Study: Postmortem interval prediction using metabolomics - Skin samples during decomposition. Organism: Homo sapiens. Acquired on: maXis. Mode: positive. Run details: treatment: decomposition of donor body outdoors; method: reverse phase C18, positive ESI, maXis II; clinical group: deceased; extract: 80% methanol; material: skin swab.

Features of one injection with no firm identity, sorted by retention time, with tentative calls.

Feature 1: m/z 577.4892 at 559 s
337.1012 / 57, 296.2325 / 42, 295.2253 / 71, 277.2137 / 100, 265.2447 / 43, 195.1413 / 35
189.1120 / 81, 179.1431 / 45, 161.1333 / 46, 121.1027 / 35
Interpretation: Fragments with one fitting formula: 121.1027 C9H13+. No formula scored well. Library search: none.

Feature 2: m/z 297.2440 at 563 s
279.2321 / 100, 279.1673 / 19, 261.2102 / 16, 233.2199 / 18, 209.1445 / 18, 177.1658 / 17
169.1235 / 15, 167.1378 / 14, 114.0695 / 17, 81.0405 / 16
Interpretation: Ion formula probably C18H33O3+. Some main peaks are unassigned, so the spectrum may be mixed.

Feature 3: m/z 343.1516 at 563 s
341.2772 / 29, 272.2068 / 13, 253.7868 / 5, 164.0897 / 19, 163.0754 / 100 "C10H11O2+", 91.0506 / 14
Interpretation: [M+H]+ of C20H22O5; best candidate, uncertain: Di(propylene glycol) dibenzoate, CC(COCC(C)OC(=O)c1ccccc1)OC(=O)c1ccccc1. Confidence 0.65.
Structure candidates for C20H22O5 [M+H]+, most likely first: 0.65 Di(propylene glycol) dibenzoate, CC(COCC(C)OC(=O)c1ccccc1)OC(=O)c1ccccc1 | 0.35 other

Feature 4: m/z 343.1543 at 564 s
341.2553 / 9, 341.0607 / 11, 292.2008 / 12, 247.1200 / 5, 164.0788 / 42, 163.0766 / 100 "C10H11O2+ (piece *CC(C)OC(=O)c1ccccc1)"
145.0634 / 8 "C10H9O+", 105.0332 / 14 "C7H5O+ benzoyl", 104.9723 / 11
Interpretation: Likely Di(propylene glycol) dibenzoate, CC(COCC(C)OC(=O)c1ccccc1)OC(=O)c1ccccc1 (C20H22O5, [M+H]+). A better scan would help confirm this. Confidence 0.76.
Structure candidates for C20H22O5 [M+H]+, most likely first: 0.76 Di(propylene glycol) dibenzoate, CC(COCC(C)OC(=O)c1ccccc1)OC(=O)c1ccccc1 | 0.03 2-(2-benzoyloxypropoxy)propyl benzoate, CC(COC(=O)c1ccccc1)OCC(C)OC(=O)c1ccccc1 | 0.21 other

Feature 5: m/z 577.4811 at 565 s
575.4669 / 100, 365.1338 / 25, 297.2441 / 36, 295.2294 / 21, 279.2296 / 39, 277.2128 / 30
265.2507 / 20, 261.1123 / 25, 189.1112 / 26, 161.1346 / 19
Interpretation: Ion formula probably C36H65O5+.

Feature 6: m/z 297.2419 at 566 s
297.2411 / 8 "C18H33O3+ precursor", 280.2292 / 16, 279.2334 / 100 "C18H31O2+", 261.1753 / 11, 251.2468 / 8, 183.1210 / 13
169.1222 / 22 "C10H17O2+", 109.1022 / 18 "C8H13+", 95.0868 / 7 "C7H11+", 93.0730 / 8
Interpretation: Ion C18H33O3+, likely [M+H]+ of C18H32O3; structure open. Confidence 0.78.

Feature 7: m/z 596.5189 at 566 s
447.2947 / 13, 298.2434 / 21, 297.2431 / 100 "C18H33O3+", 295.2245 / 12 "C18H31O3+", 279.2299 / 56 "C18H31O2+", 179.1398 / 13
169.1203 / 19, 141.1226 / 12, 127.1154 / 14, 109.1050 / 15
Interpretation: Ion formula probably C36H70NO5+.

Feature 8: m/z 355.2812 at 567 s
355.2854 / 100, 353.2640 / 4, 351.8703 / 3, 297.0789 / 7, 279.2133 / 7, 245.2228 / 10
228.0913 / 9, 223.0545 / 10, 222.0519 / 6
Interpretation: Ion formula probably C21H39O4+. A better scan would help confirm this.

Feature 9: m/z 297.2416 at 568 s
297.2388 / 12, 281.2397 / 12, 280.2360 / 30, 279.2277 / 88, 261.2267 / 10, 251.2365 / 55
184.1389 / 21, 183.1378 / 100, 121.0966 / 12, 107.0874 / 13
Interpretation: Ion C18H33O3+, likely [M+H]+ of C18H32O3; structure open.

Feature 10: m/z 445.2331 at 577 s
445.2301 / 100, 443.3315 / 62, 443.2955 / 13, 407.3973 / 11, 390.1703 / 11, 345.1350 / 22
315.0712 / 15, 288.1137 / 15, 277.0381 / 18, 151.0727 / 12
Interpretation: Ion formula probably C20H39NaO7P+. A better scan would help confirm this.

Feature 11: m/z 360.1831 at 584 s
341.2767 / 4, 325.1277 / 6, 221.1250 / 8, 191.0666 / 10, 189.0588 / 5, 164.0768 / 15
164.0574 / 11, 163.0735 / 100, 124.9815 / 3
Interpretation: Ion formula probably C20H26NO5+. A better scan would help confirm this. Some main peaks are unassigned, so the spectrum may be mixed.

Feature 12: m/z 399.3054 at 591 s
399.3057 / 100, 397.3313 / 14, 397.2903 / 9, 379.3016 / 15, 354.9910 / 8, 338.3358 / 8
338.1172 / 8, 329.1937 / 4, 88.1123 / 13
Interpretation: Neutral losses: HF to 379.3016. Fragments with one fitting formula: 88.1123 C5H14N+. No formula scored well. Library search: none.

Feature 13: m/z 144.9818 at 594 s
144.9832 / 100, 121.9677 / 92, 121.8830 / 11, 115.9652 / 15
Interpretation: Ion formula probably C5H2N2NaS+. A better scan would help confirm this.

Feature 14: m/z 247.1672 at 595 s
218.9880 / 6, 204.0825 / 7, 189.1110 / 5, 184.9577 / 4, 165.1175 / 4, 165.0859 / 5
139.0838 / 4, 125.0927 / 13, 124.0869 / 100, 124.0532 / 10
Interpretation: Ion formula probably C16H23O2+. Confidence 0.54.

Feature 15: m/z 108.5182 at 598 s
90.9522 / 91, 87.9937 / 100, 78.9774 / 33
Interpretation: Reads as inorganic or metal-containing ion. A better scan would help confirm this. Confidence 0.77.
